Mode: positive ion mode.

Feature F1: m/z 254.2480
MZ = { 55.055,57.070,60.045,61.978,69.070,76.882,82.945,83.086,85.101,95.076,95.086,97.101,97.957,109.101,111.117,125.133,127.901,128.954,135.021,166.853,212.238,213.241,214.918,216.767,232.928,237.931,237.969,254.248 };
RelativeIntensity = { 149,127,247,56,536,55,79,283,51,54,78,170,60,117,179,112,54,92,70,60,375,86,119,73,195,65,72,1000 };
label = ["C4H7+","C4H9+","C2H6NO+","","C5H9+","","","C6H11+","C6H13+","","C7H11+","C7H13+","","C8H13+","C8H15+","C9H17+","","","","","C14H30N+ loss of C2H2O","","","","","","","precursor"]
Interpretation: Ion C16H32NO+, likely [M+H]+ of C16H31NO; structure open. Elutes at 4.5 min.
Possible structures for C16H31NO [M+H]+ (probability): 22% N-[(E)-tetradec-2-enyl]acetamide, CCCCCCCCCCCC=CCNC(C)=O | 78% none of these

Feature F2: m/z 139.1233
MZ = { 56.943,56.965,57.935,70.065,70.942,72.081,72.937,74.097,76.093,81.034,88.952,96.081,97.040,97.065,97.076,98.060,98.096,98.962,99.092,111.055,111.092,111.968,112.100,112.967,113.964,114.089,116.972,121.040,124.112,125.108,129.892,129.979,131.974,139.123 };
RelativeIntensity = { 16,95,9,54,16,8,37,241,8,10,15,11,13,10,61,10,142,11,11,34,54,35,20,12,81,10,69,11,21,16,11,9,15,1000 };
label = ["","","","C4H8N+ loss of C4H7N","","","","C4H12N+ loss of C4H3N","","","","C6H10N+ loss of C2H5N","","","C5H9N2+ loss of C3H6","","C6H12N+ loss of C2H3N","","C5H11N2+ loss of C3H4","","C6H11N2+ loss of C2H4","","","","","","","","","C7H13N2+ loss of CH2","","","","precursor"]
Interpretation: Tentative composition C8H15N2+. This spectrum alone may not be enough to confirm it. Elutes at 4.5 min.

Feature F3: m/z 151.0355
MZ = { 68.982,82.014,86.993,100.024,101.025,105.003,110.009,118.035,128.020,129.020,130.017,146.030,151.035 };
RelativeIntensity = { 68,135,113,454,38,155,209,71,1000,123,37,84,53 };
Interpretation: Reads as magnesium adduct ion (MgC5H7N2O2+). Elutes at 4.6 min.

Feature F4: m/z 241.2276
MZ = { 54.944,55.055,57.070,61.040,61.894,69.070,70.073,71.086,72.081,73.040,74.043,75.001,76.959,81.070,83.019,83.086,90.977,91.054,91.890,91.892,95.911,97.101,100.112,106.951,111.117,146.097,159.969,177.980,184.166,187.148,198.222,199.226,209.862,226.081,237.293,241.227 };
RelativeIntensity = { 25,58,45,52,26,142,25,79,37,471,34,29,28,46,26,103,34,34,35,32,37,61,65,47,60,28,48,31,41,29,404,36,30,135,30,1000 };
label = ["","C4H7+","C4H9+","","","C5H9+","","C5H11+","C4H10N+","C2H5N2O+","","","","C6H9+","","C6H11+","","C7H7+","","","","C7H13+","C6H14N+","","C8H15+","","","","","","C13H28N+ loss of HNCO","","","","","precursor"]
Interpretation: Ion C14H29N2O+, likely [M+H]+ of C14H28N2O; structure open. Elutes at 4.5 min.
Possible structures for C14H28N2O [M+H]+ (probability): 8% 5,5-dipentyl-1,3-diazinan-2-one, CCCCCC1(CCCCC)CNC(=O)NC1 | 8% 4-undecylimidazolidin-2-one, CCCCCCCCCCCC1CNC(=O)N1 | 84% none of these

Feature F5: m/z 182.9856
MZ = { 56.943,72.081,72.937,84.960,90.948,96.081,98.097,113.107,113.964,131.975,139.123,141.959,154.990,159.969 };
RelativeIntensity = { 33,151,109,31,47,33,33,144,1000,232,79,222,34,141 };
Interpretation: Reads as inorganic or metal-containing ion. Elutes at 4.6 min.

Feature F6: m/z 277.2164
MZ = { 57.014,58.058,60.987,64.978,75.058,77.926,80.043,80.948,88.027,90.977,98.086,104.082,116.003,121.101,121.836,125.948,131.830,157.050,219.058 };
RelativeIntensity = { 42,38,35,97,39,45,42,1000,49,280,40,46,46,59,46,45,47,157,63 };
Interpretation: Ion formula C18H29O2+; adduct and structure open. This ion alone may not settle the call. Some main peaks are unassigned, so the spectrum may be mixed. Elutes at 4.6 min.

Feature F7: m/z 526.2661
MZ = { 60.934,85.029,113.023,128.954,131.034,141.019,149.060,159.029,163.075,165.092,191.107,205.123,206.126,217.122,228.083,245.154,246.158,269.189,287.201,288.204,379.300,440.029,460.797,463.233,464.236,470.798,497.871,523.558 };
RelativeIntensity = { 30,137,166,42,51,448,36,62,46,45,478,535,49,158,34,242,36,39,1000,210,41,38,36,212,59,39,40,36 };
label = ["","C4H5O2+","C5H5O3+","","C5H7O4+","C6H5O4+","","C6H7O5+","C10H11O2+","C10H13O2+","C12H15O2+","C13H17O2+","","C14H17O2+","","C16H21O2+","","","C19H27O2+","","","","","C25H35O8+ loss of CH5NO2","","","",""]
Interpretation: Ion C26H40NO10+, likely [M+NH4]+ of C26H36O10; structure open. Likely class: Prenol lipids. Elutes at 4.5 min.

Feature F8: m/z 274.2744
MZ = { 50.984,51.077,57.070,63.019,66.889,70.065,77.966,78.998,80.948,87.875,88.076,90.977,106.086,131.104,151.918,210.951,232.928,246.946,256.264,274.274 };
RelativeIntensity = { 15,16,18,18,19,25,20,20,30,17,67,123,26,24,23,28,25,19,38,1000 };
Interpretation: Ion formula C16H36NO2+; adduct and structure open. This scan alone may not settle the call. Elutes at 4.6 min.

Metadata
Species: Homo sapiens
Mass spectrometer: Q Exactive
Material: serum
Title: U19 T1000 Serum Untargeted Metabolomics
MassIVE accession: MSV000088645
